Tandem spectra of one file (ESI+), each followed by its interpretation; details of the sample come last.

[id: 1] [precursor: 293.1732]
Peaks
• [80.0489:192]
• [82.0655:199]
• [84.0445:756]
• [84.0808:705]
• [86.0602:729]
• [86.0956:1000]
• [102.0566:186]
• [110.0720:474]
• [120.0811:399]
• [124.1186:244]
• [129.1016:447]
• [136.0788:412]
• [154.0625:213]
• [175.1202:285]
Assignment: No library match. No confident formula. Low-mass fragments fit 102.0566 C4H8NO2+, 86.0956 C5H12N+, 86.0602 C4H8NO+, 84.0808 C5H10N+, 82.0655 C5H8N+. Retention time: 2.3 min.

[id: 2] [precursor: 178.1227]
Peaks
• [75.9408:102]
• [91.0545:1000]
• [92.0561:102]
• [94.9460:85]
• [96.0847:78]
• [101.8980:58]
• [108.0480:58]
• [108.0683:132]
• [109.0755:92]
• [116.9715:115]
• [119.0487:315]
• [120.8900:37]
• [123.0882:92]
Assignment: Ion formula C11H16NO+; adduct and structure open. A better scan would help confirm this. Estimated probability 0.97. Retention time: 6.1 min.
Assigned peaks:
- 119.0487 C8H7O+
- 91.0545 C7H7+

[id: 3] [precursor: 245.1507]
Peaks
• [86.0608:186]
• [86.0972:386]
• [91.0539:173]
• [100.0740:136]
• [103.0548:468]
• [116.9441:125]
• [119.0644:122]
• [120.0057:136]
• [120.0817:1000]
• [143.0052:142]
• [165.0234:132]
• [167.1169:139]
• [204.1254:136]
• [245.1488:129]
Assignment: Ion formula C11H21N2O4+; adduct and structure open. Likely class: Carboxylic acids and derivatives. A better scan would help confirm this. Estimated probability 0.97. Retention time: 1.0 min.
Assigned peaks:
- 245.1488 precursor
- 204.1254 C9H18NO4+
- 167.1169 C9H15N2O+
- 120.0817 C8H10N+
- 103.0548 C8H7+
- 91.0539 C7H7+
- 86.0972 C5H12N+
- 86.0608 C4H8NO+

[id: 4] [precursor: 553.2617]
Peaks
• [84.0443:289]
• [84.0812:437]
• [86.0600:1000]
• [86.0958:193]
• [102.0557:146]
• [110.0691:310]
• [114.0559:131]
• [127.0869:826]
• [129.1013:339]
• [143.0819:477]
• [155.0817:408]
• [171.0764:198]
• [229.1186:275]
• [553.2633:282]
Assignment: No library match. No confident formula. Low-mass fragments fit 114.0559 C5H8NO2+, 102.0557 C4H8NO2+, 86.0958 C5H12N+, 86.0600 C4H8NO+, 84.0812 C5H10N+. Retention time: 2.3 min.

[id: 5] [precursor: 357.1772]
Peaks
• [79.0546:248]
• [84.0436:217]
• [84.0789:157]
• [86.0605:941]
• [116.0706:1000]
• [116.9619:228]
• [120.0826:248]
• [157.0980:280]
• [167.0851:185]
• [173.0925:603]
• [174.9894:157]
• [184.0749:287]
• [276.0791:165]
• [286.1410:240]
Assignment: Ion formula probably C15H25N4O6+. The call may need more than this one scan. Estimated probability 0.56. Retention time: 1.1 min.
Candidates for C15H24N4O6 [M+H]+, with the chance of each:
- CC(NC(=O)C1CCCN1C(=O)CNC(=O)C1CC(O)CN1)C(=O)O (in silico) (0.10)
- not listed (0.90)
Assigned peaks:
- 286.1410 C12H20N3O5+
- 173.0925 C7H13N2O3+
- 167.0851 C13H11+
- 157.0980 C7H13N2O2+
- 120.0826 C8H10N+
- 116.0706 C5H10NO2+
- 86.0605 C4H8NO+
- 84.0436 C4H6NO+
- 79.0546 C6H7+

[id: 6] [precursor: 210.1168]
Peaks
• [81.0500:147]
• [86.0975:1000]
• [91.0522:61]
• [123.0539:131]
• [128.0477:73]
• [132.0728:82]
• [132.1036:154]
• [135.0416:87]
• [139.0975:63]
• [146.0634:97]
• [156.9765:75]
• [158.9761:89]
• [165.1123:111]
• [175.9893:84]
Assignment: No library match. No confident formula. Low-mass fragments fit 132.1036 C6H14NO2+, 86.0975 C5H12N+. Retention time: 0.5 min.

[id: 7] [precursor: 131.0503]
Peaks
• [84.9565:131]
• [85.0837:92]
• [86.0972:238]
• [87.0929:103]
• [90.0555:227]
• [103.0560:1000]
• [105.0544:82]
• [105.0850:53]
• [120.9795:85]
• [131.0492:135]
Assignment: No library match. No confident formula. Losses from the precursor: CO to 103.0560. Retention time: 0.9 min.

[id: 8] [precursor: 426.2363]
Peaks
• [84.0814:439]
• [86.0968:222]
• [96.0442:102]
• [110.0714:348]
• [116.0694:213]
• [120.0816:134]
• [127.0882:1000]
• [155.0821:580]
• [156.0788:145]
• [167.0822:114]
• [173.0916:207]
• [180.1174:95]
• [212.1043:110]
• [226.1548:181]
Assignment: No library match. No confident formula. Low-mass fragments fit 127.0882 C6H11N2O+, 120.0816 C8H10N+, 116.0694 C5H10NO2+, 86.0968 C5H12N+, 84.0814 C5H10N+. Retention time: 2.4 min.

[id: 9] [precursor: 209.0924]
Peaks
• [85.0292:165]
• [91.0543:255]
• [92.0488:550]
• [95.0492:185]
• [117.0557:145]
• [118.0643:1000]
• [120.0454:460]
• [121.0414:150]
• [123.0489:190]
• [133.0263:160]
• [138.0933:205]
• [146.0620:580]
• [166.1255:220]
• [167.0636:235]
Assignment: Likely formula C10H12N2O3 ([M+H]+, ion C10H13N2O3+). Estimated probability 0.73. Retention time: 0.9 min.
Assigned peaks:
- 138.0933 C8H12NO+
- 121.0414 C6H5N2O+
- 120.0454 C7H6NO+
- 118.0643 C8H8N+
- 117.0557 C5H9O3+
- 95.0492 C6H7O+
- 92.0488 C6H6N+
- 91.0543 C7H7+
- 85.0292 C4H5O2+

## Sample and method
Source: Mus musculus
MS platform: maXis
Preparation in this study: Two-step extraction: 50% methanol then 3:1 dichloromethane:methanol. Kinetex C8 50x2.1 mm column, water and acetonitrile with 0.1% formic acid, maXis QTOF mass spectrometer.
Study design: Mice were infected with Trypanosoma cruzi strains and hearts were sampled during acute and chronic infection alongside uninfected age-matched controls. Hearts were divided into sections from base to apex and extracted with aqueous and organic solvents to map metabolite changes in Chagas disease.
Material: heart tissue
Health: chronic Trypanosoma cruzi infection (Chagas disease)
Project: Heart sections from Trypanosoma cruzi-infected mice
